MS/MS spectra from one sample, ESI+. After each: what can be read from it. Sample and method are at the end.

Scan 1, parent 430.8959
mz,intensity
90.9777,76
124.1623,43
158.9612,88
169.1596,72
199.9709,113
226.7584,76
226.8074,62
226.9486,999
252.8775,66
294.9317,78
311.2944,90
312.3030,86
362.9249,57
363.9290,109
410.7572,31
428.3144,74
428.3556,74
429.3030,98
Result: Likely inorganic or metal-containing ion. Estimated probability 0.65. RT = 9.2 min

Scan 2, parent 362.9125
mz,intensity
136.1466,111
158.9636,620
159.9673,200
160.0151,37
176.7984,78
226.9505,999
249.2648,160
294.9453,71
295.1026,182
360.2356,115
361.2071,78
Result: Likely inorganic or metal-containing ion. Estimated probability 0.80. RT = 9.4 min

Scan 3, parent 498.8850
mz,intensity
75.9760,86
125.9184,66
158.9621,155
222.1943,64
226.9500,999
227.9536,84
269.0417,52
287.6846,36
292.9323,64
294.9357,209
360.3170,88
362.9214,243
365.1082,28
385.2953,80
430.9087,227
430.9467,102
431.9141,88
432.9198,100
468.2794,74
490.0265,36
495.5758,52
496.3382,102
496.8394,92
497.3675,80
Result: Likely inorganic or metal-containing ion. Estimated probability 0.65. RT = 9.6 min

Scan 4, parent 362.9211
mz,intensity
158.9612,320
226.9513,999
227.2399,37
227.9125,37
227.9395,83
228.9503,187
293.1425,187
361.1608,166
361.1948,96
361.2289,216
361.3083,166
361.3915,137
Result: Likely inorganic or metal-containing ion. This scan alone may not settle the call. Estimated probability 0.59. RT = 9.6 min

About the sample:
Source: Homo sapiens
Acquired on: maXis
Preparation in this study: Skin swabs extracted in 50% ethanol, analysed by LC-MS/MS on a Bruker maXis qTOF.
Study design: Skin swab samples were collected from 17 facial spots of one volunteer every day for 10 days to map the skin surface chemistry over time. Beauty products used by the subject were also analysed to relate skin molecules to product exposure.
Sample metadata: time: day 4; material: facial skin swab
Project: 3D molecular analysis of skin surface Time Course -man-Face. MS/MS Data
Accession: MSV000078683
